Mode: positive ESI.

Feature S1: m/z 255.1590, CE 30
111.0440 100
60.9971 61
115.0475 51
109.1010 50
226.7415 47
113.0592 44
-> Mass differences fit C6H10O4 to 109.1010. Best ion formula, uncertain: C14H23O4+. This scan alone may not settle the call. The spectrum may be mixed. Elutes at 27.3 min.

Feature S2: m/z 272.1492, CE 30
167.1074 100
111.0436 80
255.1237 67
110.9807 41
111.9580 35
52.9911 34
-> Best ion formula, uncertain: C13H22NO5+. This scan alone may not settle the call. Elutes at 27.3 min.

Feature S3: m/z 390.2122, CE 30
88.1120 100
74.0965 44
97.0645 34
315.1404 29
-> Best ion formula, uncertain: C18H32NO8+. This scan alone may not settle the call. The spectrum may be mixed. Elutes at 27.3 min.

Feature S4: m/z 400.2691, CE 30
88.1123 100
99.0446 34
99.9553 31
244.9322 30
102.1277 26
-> Best ion formula, uncertain: C21H38NO6+. This scan alone may not settle the call. The spectrum may be mixed. Elutes at 27.3 min.

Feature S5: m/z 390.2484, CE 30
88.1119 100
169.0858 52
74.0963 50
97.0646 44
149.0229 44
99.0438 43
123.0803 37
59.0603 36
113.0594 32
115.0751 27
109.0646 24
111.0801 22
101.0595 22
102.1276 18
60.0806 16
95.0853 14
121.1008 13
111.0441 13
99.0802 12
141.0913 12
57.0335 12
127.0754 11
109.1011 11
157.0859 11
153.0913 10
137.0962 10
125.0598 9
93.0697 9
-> Best ion formula, uncertain: C19H36NO7+. This scan alone may not settle the call. Elutes at 27.3 min.

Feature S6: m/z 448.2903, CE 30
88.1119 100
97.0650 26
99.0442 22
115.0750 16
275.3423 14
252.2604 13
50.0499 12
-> Best ion formula, uncertain: C22H42NO8+. Elutes at 27.3 min.

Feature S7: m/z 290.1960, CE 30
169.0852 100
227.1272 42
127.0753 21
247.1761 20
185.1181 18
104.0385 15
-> Assigned ions: 227.1272 C12H19O4+, 127.0753 C7H11O2+. C14H28NO5+; most likely C14H24O5 as [M+NH4]+. No structure assigned. The spectrum may be mixed. Elutes at 27.3 min.

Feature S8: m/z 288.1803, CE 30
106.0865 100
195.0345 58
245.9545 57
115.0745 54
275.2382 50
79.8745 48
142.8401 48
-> Ion formula C14H26NO5+; adduct and structure open. This scan alone may not settle the call. Some main peaks are unassigned, so the spectrum may be mixed. Elutes at 27.3 min.

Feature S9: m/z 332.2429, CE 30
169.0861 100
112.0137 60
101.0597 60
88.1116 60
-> Best ion formula, uncertain: C17H34NO5+. This scan alone may not settle the call. The spectrum may be mixed. Elutes at 27.3 min.

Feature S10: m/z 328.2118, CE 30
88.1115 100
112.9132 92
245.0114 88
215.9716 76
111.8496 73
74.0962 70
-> Peaks explained: 88.1115 C5H14N+, 74.0962 C4H12N+. Best ion formula, uncertain: C17H30NO5+. Some main peaks are unassigned, so the spectrum may be mixed. Elutes at 27.3 min.

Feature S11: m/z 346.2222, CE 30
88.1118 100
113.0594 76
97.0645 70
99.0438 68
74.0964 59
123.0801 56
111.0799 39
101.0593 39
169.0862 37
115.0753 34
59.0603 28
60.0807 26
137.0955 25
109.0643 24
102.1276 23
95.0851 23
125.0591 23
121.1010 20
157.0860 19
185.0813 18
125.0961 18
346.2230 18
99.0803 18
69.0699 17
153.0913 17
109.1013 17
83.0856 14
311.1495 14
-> Best ion formula, uncertain: C17H32NO6+. This scan alone may not settle the call. Elutes at 27.3 min.

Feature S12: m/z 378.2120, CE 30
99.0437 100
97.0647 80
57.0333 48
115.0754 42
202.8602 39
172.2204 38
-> C17H32NO8+; most likely C17H28O8 as [M+NH4]+. No structure assigned. This scan alone may not settle the call. Elutes at 27.3 min.
Structure candidates for C17H28O8 [M+NH4]+, most likely first: C(OCC(COCC1CO1)(COCC1CO1)COCC1CO1)C1CO1: 0.34; CCC(=O)OCC(COC(=O)CC)(COC(=O)CC)COC(=O)CC: 0.05; none of these: 0.61

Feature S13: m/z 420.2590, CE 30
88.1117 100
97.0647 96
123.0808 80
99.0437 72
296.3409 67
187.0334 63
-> Best ion formula, uncertain: C20H38NO8+. This scan alone may not settle the call. Elutes at 27.3 min.

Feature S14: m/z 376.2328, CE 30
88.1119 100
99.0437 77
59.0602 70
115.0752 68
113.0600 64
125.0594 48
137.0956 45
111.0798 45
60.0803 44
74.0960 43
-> Best ion formula, uncertain: C18H34NO7+. This scan alone may not settle the call. Elutes at 27.3 min.

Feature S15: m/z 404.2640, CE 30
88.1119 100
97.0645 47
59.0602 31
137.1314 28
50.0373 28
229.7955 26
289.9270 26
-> Best ion formula, uncertain: C20H38NO7+. This scan alone may not settle the call. Elutes at 27.3 min.

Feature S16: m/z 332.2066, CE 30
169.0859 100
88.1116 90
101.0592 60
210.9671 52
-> Best ion formula, uncertain: C16H30NO6+. This scan alone may not settle the call. Elutes at 27.3 min.

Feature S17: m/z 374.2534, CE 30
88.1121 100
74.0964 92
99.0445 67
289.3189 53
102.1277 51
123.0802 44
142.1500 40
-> Peaks explained: 102.1277 C6H16N+, 99.0445 C5H7O2+, 88.1121 C5H14N+, 74.0964 C4H12N+. Best ion formula, uncertain: C19H36NO6+. The spectrum may be mixed. Elutes at 27.3 min.

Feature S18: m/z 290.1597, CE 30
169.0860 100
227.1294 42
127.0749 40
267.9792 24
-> Assigned ions: 169.0860 C9H13O3+, 127.0749 C7H11O2+. Best ion formula, uncertain: C13H24NO6+. The spectrum may be mixed. Elutes at 27.3 min.
Structure candidates for C13H23NO6 [M+H]+, most likely first: diethyl 2-[(2S)-4-methyl-1-nitropentan-2-yl]propanedioate, CCOC(=O)C(C(=O)OCC)C(CC(C)C)C[N+](=O)[O-]: 0.26; none of these: 0.74

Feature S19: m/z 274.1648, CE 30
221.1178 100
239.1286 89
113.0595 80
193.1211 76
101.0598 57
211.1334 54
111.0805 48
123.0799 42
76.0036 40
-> Main product ions: 211.1334 C12H19O3+, 193.1211 C12H17O2+, 113.0595 C6H9O2+, 101.0598 C5H9O2+. Ion formula C13H24NO5+; adduct and structure open. The spectrum may be mixed. Elutes at 27.4 min.

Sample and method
Species: Caenorhabditis elegans
Instrument: Thermo Orbitrap ID-X Tribrid
This injection: material: whole worms (day 1 adults); medium: NGM plates with OP50, 51 mM NaCl; time: day 1 adult; method: positive mode lipidomics, C18; genotype: wild type; chromatography: Reversed phase; Thermo Accucore Vanquish C18+ UHPLC (100 x 2.1mm, 1.5um)
Dataset: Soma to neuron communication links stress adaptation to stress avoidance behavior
